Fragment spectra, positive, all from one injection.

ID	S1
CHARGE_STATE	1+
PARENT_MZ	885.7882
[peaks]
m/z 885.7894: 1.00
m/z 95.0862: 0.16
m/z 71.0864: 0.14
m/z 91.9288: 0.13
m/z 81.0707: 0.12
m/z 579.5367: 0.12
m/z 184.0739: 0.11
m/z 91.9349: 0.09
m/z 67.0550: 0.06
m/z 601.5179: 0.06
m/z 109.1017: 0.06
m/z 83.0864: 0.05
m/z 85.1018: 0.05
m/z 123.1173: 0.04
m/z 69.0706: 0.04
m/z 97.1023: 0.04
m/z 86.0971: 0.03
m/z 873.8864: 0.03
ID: By mass alone: 123.1173 C9H15+, 109.1017 C8H13+, 97.1023 C7H13+, 95.0862 C7H11+, 86.0971 C5H12N+, 85.1018 C6H13+, 83.0864 C6H11+, 81.0707 C6H9+, 71.0864 C5H11+, 69.0706 C5H9+, 67.0550 C5H7+. Eluted at 17.4 min.

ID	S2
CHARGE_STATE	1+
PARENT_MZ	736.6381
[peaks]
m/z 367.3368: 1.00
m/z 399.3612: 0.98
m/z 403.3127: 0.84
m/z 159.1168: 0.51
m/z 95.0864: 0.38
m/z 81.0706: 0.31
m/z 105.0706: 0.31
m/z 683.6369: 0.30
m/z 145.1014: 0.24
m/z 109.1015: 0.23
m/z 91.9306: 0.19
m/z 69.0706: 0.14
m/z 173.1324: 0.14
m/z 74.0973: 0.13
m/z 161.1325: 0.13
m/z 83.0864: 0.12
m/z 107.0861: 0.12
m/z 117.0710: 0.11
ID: By mass alone: 117.0710 C9H9+, 109.1015 C8H13+, 107.0861 C8H11+, 105.0706 C8H9+, 95.0864 C7H11+, 83.0864 C6H11+, 81.0706 C6H9+, 74.0973 C4H12N+, 69.0706 C5H9+. Formula candidates: C45H87NO4P+ (96% of fragment height). Eluted at 17.4 min.

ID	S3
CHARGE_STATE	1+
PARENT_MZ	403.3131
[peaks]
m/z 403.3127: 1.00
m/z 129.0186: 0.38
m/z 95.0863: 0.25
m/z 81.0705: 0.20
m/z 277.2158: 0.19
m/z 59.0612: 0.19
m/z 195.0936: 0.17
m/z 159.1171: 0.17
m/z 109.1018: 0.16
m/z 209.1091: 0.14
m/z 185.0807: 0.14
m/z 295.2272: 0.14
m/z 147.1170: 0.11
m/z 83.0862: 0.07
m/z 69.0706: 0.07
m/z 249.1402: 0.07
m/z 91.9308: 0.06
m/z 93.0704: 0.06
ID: By mass alone: 109.1018 C8H13+, 95.0863 C7H11+, 93.0704 C7H9+, 83.0862 C6H11+, 81.0705 C6H9+, 69.0706 C5H9+, 59.0612 C2H7N2+. Eluted at 17.4 min.

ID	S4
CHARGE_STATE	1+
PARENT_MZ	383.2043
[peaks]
m/z 383.2045: 1.00 <precursor>
m/z 81.0706: 0.25 <C6H9+>
m/z 103.0760: 0.15 <C5H11O2+ (*C(=O)OCCCC)>
m/z 95.0860: 0.14 <C7H11+>
m/z 59.0613: 0.12
m/z 109.1017: 0.10 <C8H13+>
m/z 147.1171: 0.08 <C11H15+>
m/z 161.1327: 0.08 <C12H17+>
m/z 135.1168: 0.08 <C10H15+>
m/z 91.9316: 0.07
m/z 107.0859: 0.07 <C8H11+>
m/z 327.1420: 0.06 <C14H24NaO7+>
m/z 107.0495: 0.05 <C7H7O+>
m/z 267.1208: 0.05 <C12H20NaO5+>
m/z 83.0863: 0.05 <C6H11+>
m/z 71.0862: 0.05 <C5H11+>
m/z 149.1324: 0.05 <C11H17+>
m/z 93.0705: 0.05 <C7H9+>
ID: [M+Na]+ of C18H32O7, probably Tributyl citrate, CCCCOC(=O)CC(O)(CC(=O)OCCCC)C(=O)OCCCC. Eluted at 17.4 min.
Ranked candidates for C18H32O7 [M+Na]+: Tributyl citrate, CCCCOC(=O)CC(O)(CC(=O)OCCCC)C(=O)OCCCC, p=0.77; none of these, p=0.23

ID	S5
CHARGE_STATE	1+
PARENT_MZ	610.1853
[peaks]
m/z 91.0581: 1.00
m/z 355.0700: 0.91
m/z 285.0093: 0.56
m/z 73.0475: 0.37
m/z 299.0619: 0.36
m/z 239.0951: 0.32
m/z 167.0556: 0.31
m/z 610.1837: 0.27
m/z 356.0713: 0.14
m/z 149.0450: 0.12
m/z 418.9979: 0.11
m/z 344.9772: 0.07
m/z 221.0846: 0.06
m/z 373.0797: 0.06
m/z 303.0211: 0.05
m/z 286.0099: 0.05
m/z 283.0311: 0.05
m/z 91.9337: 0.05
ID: Likely siloxane background ion. Eluted at 17.5 min.

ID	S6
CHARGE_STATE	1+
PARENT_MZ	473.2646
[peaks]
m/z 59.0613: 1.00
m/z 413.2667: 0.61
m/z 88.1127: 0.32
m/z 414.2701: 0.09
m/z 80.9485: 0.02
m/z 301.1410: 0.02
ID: By mass alone: 88.1127 C5H14N+, 59.0613 C2H7N2+. Eluted at 17.6 min.

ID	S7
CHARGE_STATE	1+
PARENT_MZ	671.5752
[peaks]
m/z 671.5756: 1.00 <precursor>
m/z 369.3503: 0.31
m/z 91.9316: 0.29
m/z 147.1169: 0.09 <C11H15+>
m/z 370.3551: 0.08
m/z 59.0612: 0.08
m/z 161.1328: 0.07 <C12H17+>
m/z 95.0862: 0.07 <C7H11+>
m/z 73.0292: 0.07 <C3H5O2+>
m/z 109.1018: 0.07 <C8H13+>
m/z 303.2296: 0.07 <C18H32NaO2+>
m/z 87.0445: 0.05 <C4H7O2+>
m/z 89.0603: 0.05
m/z 81.0706: 0.05 <C6H9+>
m/z 279.3240: 0.04
m/z 123.1166: 0.04 <C9H15+>
m/z 134.9937: 0.04
m/z 358.6764: 0.04
ID: A weak lead: CE 18:2, C45H76O2, [M+Na]+. Eluted at 17.7 min.

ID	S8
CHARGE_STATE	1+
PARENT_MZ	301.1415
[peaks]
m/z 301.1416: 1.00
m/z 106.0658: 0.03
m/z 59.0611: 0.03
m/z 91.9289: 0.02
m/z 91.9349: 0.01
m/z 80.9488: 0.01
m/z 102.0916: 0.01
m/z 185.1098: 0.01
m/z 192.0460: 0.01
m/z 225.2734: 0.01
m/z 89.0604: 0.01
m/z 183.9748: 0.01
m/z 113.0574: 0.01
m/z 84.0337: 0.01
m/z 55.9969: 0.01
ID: By mass alone: 106.0658 C7H8N+, 89.0604 C4H9O2+, 59.0611 C2H7N2+. Eluted at 17.7 min.

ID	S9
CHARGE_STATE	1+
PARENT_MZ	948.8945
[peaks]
m/z 88.1128: 1.00
m/z 81.0706: 0.11 <C6H9+>
m/z 95.0862: 0.11 <C7H11+>
m/z 677.6397: 0.09
m/z 71.0863: 0.08 <C5H11+>
m/z 89.1161: 0.08
m/z 649.6160: 0.07 <C42H81O4+>
m/z 67.0550: 0.07 <C5H7+>
m/z 83.0860: 0.05 <C6H11+>
m/z 86.0974: 0.05
m/z 66.8998: 0.05
ID: Composition C60H118NO6+; not identified further. Class: Glycerolipids. This scan alone may not settle the call. Eluted at 17.8 min.

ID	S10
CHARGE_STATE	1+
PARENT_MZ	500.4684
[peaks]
m/z 59.0613: 1.00
m/z 71.0863: 0.82 <C5H11+>
m/z 57.0708: 0.63 <C4H9+>
m/z 85.1018: 0.58 <C6H13+>
m/z 111.0446: 0.42 <C6H7O2+>
m/z 129.0552: 0.37 <C6H9O3+>
m/z 101.0602: 0.36 <C5H9O2+>
m/z 91.9338: 0.34
m/z 147.0656: 0.28 <C6H11O4+>
m/z 297.2439: 0.27
m/z 88.1127: 0.26
m/z 91.9275: 0.13
m/z 483.4450: 0.10 <C30H59O4+>
m/z 476.8935: 0.07
m/z 74.0971: 0.07
m/z 99.1178: 0.07 <C7H15+>
m/z 315.2572: 0.07 <C18H35O4+>
m/z 83.0499: 0.07 <C5H7O+>
ID: Composition C30H62NO4+; not identified further. Eluted at 17.8 min.

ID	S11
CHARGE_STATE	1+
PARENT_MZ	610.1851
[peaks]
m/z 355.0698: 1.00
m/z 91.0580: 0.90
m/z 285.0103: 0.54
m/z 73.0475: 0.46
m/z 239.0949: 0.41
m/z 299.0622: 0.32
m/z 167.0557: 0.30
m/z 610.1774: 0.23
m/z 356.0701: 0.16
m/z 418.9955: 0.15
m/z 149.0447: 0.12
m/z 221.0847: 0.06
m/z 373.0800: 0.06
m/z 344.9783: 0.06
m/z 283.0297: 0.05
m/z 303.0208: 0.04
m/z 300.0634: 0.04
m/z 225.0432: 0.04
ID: Likely siloxane background ion. Eluted at 17.9 min.

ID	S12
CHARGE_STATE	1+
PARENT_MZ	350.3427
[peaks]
m/z 350.3422: 1.00 <precursor>
m/z 86.0971: 0.32 <C5H12N+>
m/z 112.0761: 0.32 <C6H10NO+>
m/z 59.0613: 0.22
m/z 62.9826: 0.16
m/z 69.0706: 0.15 <C5H9+>
m/z 80.9486: 0.06
m/z 333.2075: 0.05
m/z 91.9285: 0.04
m/z 91.9336: 0.04
m/z 199.8557: 0.03
m/z 213.0609: 0.03
m/z 58.9332: 0.03
m/z 73.9175: 0.03
ID: C23H44NO+; most likely C23H43NO as [M+H]+. No structure assigned. Class: Piperidines. Eluted at 18.0 min.

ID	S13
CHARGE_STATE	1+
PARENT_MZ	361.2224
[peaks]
m/z 129.0186: 1.00 <C5H5O4+>
m/z 185.0811: 0.48 <C9H13O4+>
m/z 301.1414: 0.27
m/z 259.1539: 0.07 <C13H23O5+>
m/z 139.0029: 0.06
m/z 157.0133: 0.05 <C6H5O5+>
m/z 68.9979: 0.04 <C3HO2+>
m/z 186.0849: 0.03
m/z 163.0752: 0.03
m/z 130.0220: 0.03
m/z 111.0082: 0.03
m/z 57.0708: 0.03
m/z 91.9336: 0.03
m/z 302.1441: 0.02
ID: Likely Tributyl citrate, CCCCOC(=O)CC(O)(CC(=O)OCCCC)C(=O)OCCCC or a close isomer (C18H32O7, [M+H]+). Eluted at 18.0 min.
Ranked candidates for C18H32O7 [M+H]+: Tributyl citrate, CCCCOC(=O)CC(O)(CC(=O)OCCCC)C(=O)OCCCC, p=0.40; tris(2-methylpropyl) 2-hydroxypropane-1,2,3-tricarboxylate, CC(C)COC(=O)CC(O)(CC(=O)OCC(C)C)C(=O)OCC(C)C, p=0.05; none of these, p=0.55

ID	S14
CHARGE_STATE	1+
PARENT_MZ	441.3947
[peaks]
m/z 59.0613: 1.00
m/z 71.0863: 0.33 <C5H11+>
m/z 101.0602: 0.31 <C5H9O2+>
m/z 129.0549: 0.30 <C6H9O3+>
m/z 147.0654: 0.27 <C6H11O4+>
m/z 57.0708: 0.25 <C4H9+>
m/z 111.0445: 0.23 <C6H7O2+>
m/z 85.1019: 0.17 <C6H13+>
m/z 88.1129: 0.14
m/z 91.9346: 0.11
m/z 91.9284: 0.09
m/z 87.0449: 0.04 <C4H7O2+>
m/z 80.9484: 0.03
m/z 55.0551: 0.02
m/z 102.1282: 0.02
m/z 407.9971: 0.02
m/z 83.0499: 0.02
ID: C27H53O4+; most likely C27H52O4 as [M+H]+. No structure assigned. Class: Fatty Acyls. Eluted at 18.0 min.
Ranked candidates for C27H52O4 [M+H]+: CCCCCCCCCCCCCOC(=O)CCCCC(=O)OCCCCCCCC (in silico), p=0.14; none of these, p=0.86

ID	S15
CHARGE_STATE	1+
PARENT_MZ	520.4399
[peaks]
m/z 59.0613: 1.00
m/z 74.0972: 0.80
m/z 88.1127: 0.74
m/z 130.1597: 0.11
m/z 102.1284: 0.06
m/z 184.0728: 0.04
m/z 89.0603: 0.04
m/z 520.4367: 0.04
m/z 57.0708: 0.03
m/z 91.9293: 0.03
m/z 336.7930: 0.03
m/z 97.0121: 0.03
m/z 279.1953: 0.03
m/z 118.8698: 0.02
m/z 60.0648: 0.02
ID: By mass alone: 130.1597 C8H20N+, 102.1284 C6H16N+, 88.1127 C5H14N+, 74.0972 C4H12N+, 59.0613 C2H7N2+. Eluted at 18.0 min.

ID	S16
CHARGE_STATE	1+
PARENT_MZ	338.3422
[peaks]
m/z 338.3420: 1.00 <precursor>
m/z 59.0613: 0.96
m/z 60.0816: 0.43 <C3H10N+>
m/z 69.0706: 0.32 <C5H9+>
m/z 83.0862: 0.29 <C6H11+>
m/z 97.1019: 0.22 <C7H13+>
m/z 95.0860: 0.21 <C7H11+>
m/z 81.0706: 0.19 <C6H9+>
m/z 57.0708: 0.11 <C4H9+>
m/z 321.3148: 0.09 <C22H41O+>
m/z 109.1020: 0.09 <C8H13+>
m/z 100.0763: 0.09 <C5H10NO+>
m/z 149.0235: 0.08
m/z 71.0863: 0.08 <C5H11+>
m/z 103.0761: 0.08
m/z 303.3054: 0.08 <C22H39+>
m/z 67.0551: 0.08 <C5H7+>
m/z 111.1170: 0.07 <C8H15+>
ID: C22H44NO+; most likely C22H43NO as [M+H]+. No structure assigned. Eluted at 18.1 min.

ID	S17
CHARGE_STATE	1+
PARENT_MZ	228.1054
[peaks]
m/z 228.1051: 1.00 <precursor>
m/z 149.0234: 0.27
m/z 186.0582: 0.26 <C8H12NO2S+>
m/z 106.0656: 0.19 <C7H8N+>
m/z 95.0861: 0.15 <C7H11+>
m/z 184.0998: 0.12
m/z 109.1017: 0.10 <C8H13+>
m/z 175.1487: 0.09
m/z 83.0860: 0.07 <C6H11+>
m/z 81.0706: 0.07 <C6H9+>
m/z 193.1590: 0.05
m/z 91.9316: 0.05
m/z 67.0550: 0.04 <C5H7+>
m/z 185.0507: 0.04
m/z 97.1015: 0.04 <C7H13+>
m/z 150.0266: 0.04
m/z 210.1852: 0.04
m/z 168.0477: 0.04 <C8H10NOS+>
ID: Best ion formula, uncertain: C11H18NO2S+. The call may need more than this one scan. Eluted at 18.1 min.

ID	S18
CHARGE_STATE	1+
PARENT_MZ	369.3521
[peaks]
m/z 369.3517: 1.00 <precursor>
m/z 59.0612: 0.48
m/z 95.0863: 0.45 <C7H11+>
m/z 161.1324: 0.43 <C12H17+>
m/z 81.0705: 0.39 <C6H9+>
m/z 147.1176: 0.35 <C11H15+>
m/z 109.1018: 0.34 <C8H13+>
m/z 91.9310: 0.27
m/z 83.0866: 0.27 <C6H11+>
m/z 135.1176: 0.26 <C10H15+>
m/z 88.1130: 0.24
m/z 149.1335: 0.23 <C11H17+>
m/z 121.1019: 0.20 <C9H13+>
m/z 175.1489: 0.19 <C13H19+>
m/z 107.0865: 0.18 <C8H11+>
m/z 69.0708: 0.10 <C5H9+>
m/z 105.0707: 0.10 <C8H9+>
m/z 189.1640: 0.10 <C14H21+>
ID: Composition C27H45+; not identified further. May be an in-source fragment. Eluted at 18.1 min.

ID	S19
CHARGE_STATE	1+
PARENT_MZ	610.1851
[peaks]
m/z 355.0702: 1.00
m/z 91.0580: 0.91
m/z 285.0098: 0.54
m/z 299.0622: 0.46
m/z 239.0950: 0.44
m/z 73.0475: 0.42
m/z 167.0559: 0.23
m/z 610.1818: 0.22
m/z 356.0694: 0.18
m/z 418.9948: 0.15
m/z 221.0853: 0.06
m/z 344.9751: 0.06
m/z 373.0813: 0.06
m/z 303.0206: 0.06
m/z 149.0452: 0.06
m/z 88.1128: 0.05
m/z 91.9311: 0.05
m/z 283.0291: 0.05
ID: Likely siloxane background ion. Eluted at 18.2 min.

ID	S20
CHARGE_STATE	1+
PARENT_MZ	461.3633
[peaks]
m/z 102.1283: 1.00
m/z 85.1019: 0.75 <C6H13+>
m/z 149.0237: 0.72 <C8H5O3+>
m/z 71.0864: 0.58 <C5H11+>
m/z 57.0708: 0.54 <C4H9+>
m/z 59.0612: 0.49
m/z 359.0286: 0.15
m/z 91.9331: 0.15
m/z 88.1127: 0.07
m/z 99.1177: 0.06 <C7H15+>
m/z 429.0905: 0.05
m/z 167.0558: 0.05
m/z 376.9515: 0.05
m/z 91.0582: 0.05
m/z 458.4041: 0.04
m/z 80.9486: 0.04
m/z 344.3552: 0.03
m/z 108.0636: 0.03
ID: C29H49O4+; most likely C29H48O4 as [M+H]+. No structure assigned. Eluted at 18.3 min.

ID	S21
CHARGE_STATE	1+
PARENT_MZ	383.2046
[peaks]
m/z 383.2043: 1.00 <precursor>
m/z 81.0706: 0.19 <C6H9+>
m/z 59.0613: 0.10
m/z 103.0761: 0.10 <C5H11O2+>
m/z 102.1281: 0.07
m/z 91.9313: 0.06
m/z 327.1411: 0.05 <C14H24NaO7+>
m/z 88.1127: 0.05
m/z 95.0864: 0.03 <C7H11+>
m/z 267.1202: 0.03 <C12H20NaO5+>
m/z 87.0445: 0.03 <C4H7O2+>
m/z 109.1022: 0.03 <C8H13+>
m/z 57.0708: 0.02 <C4H9+>
m/z 97.1016: 0.02 <C7H13+>
m/z 149.1324: 0.02 <C11H17+>
m/z 69.0706: 0.02 <C5H9+>
m/z 59.0498: 0.02 <C3H7O+>
m/z 157.1008: 0.02
ID: Tentatively Tributyl citrate, CCCCOC(=O)CC(O)(CC(=O)OCCCC)C(=O)OCCCC (C18H32O7, [M+Na]+). Eluted at 18.3 min.
Ranked candidates for C18H32O7 [M+Na]+: Tributyl citrate, CCCCOC(=O)CC(O)(CC(=O)OCCCC)C(=O)OCCCC, p=0.69; none of these, p=0.31

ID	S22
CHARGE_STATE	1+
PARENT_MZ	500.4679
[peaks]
m/z 59.0613: 1.00
m/z 71.0865: 0.87 <C5H11+>
m/z 57.0708: 0.82 <C4H9+>
m/z 85.1018: 0.66 <C6H13+>
m/z 111.0449: 0.45 <C6H7O2+>
m/z 129.0550: 0.43 <C6H9O3+>
m/z 101.0603: 0.38 <C5H9O2+>
m/z 297.2427: 0.37
m/z 147.0659: 0.26 <C6H11O4+>
m/z 88.1129: 0.26
m/z 91.9298: 0.17
m/z 483.4474: 0.10
m/z 153.1029: 0.08
m/z 315.2558: 0.08 <C18H35O4+>
m/z 339.2914: 0.06
m/z 131.9970: 0.06
m/z 80.9492: 0.05
ID: Composition C30H62NO4+; not identified further. Class: Fatty Acyls. Eluted at 18.3 min.

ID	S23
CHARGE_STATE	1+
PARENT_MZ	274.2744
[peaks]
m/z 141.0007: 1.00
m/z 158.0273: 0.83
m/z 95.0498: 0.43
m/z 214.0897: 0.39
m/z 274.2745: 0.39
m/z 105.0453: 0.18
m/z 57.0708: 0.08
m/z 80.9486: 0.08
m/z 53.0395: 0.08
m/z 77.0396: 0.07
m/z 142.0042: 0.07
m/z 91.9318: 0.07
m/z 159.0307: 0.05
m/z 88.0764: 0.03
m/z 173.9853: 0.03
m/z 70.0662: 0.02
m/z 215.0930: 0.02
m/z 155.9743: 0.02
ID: Composition C16H36NO2+; not identified further. Much of the strong signal is not assigned to this ion. Eluted at 18.3 min.

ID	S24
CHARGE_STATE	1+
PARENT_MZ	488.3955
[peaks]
m/z 327.2529: 1.00 <C19H35O4+>
m/z 57.0708: 0.47 <C4H9+>
m/z 59.0613: 0.23
m/z 73.0292: 0.22 <C3H5O2+>
m/z 102.1284: 0.20
m/z 127.1121: 0.13 <C8H15O+>
m/z 80.9486: 0.11
m/z 91.9318: 0.09
m/z 328.2548: 0.09
m/z 88.1131: 0.07
m/z 176.8055: 0.07
m/z 378.9484: 0.06
m/z 240.8222: 0.06
m/z 89.0607: 0.06
m/z 66.8887: 0.06
m/z 215.8804: 0.06
m/z 159.8328: 0.05
ID: Best ion formula, uncertain: C27H54NO6+. Eluted at 18.3 min.

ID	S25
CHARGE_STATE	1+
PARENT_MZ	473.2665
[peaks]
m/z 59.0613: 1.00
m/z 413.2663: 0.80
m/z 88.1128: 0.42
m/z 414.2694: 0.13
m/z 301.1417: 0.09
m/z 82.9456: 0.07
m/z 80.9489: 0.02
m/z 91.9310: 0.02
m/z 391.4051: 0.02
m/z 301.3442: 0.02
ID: By mass alone: 88.1128 C5H14N+, 59.0613 C2H7N2+. Formula candidates: C26H37N2O6+ (72% of fragment height). Eluted at 18.4 min.

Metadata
Source: Homo sapiens
Mass spectrometer: Q-Exactive
Study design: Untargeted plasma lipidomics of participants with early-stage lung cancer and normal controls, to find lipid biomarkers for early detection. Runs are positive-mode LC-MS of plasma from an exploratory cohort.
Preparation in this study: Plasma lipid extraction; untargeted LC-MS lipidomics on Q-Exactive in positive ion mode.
Method: positive mode LC-MS, Q-Exactive
Material: plasma
Clinical group: early-stage lung cancer
Study: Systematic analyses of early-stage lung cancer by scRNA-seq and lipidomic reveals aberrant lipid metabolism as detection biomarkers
